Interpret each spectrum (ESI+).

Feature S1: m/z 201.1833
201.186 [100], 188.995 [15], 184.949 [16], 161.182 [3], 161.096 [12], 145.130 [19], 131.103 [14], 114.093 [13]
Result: Ion formula probably C12H25O2+. This scan alone may not settle the call. RT 402 s.

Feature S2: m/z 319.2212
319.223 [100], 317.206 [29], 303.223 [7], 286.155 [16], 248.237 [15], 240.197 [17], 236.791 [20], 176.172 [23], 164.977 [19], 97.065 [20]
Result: Ion formula probably C18H32NaO3+. This ion alone may not settle the call. RT 406 s.

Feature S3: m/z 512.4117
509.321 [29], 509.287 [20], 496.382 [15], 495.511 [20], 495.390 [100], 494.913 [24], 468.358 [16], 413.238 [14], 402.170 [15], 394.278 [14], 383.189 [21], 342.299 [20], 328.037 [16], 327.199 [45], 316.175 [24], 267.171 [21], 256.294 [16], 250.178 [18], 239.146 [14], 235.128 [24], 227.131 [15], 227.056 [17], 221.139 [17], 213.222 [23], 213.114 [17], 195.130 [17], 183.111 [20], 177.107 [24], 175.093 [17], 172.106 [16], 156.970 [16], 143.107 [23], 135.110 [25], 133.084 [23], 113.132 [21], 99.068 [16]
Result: Ion formula C26H58NO8+; adduct and structure open. This scan alone may not settle the call. Much of the strong signal is not assigned to this ion. RT 425 s.

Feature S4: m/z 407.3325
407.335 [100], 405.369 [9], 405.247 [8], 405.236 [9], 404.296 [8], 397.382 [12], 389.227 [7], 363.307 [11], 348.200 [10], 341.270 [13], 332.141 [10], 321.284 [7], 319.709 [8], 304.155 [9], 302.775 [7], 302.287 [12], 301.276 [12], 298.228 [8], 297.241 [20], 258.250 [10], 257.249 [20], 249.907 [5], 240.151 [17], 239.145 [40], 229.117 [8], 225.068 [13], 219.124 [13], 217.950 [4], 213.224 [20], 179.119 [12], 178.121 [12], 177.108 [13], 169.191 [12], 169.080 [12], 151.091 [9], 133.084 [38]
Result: Ion formula probably C22H47O6+. This scan alone may not settle the call. Much of the strong signal is not assigned to this ion. RT 426 s.

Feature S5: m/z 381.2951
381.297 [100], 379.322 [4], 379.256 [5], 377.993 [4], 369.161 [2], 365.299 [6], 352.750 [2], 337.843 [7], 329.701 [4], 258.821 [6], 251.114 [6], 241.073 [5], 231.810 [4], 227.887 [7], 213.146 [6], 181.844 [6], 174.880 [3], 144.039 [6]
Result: Ion formula probably C21H42NaO4+. This ion alone may not settle the call. RT 495 s.

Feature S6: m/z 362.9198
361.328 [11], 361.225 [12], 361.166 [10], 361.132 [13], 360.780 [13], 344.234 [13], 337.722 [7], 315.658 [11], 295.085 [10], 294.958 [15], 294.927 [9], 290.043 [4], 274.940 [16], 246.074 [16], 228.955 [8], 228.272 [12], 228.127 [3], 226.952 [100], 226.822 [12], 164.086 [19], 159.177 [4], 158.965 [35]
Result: Reads as inorganic or metal-containing ion. This scan alone may not settle the call. Estimated probability 0.68. RT 559 s.

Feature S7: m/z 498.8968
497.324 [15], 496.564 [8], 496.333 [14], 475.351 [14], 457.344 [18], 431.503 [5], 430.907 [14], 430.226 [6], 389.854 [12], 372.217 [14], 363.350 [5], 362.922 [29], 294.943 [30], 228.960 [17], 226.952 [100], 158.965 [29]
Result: Reads as inorganic or metal-containing ion. Estimated probability 0.65. RT 571 s.

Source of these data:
Species: Homo sapiens
Acquired on: maXis
Preparation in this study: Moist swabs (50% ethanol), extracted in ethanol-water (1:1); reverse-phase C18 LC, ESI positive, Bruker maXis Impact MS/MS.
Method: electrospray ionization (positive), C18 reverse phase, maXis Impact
Clinical group: healthy
Extract: ethanol-water (1:1)
Material: skin swab
Data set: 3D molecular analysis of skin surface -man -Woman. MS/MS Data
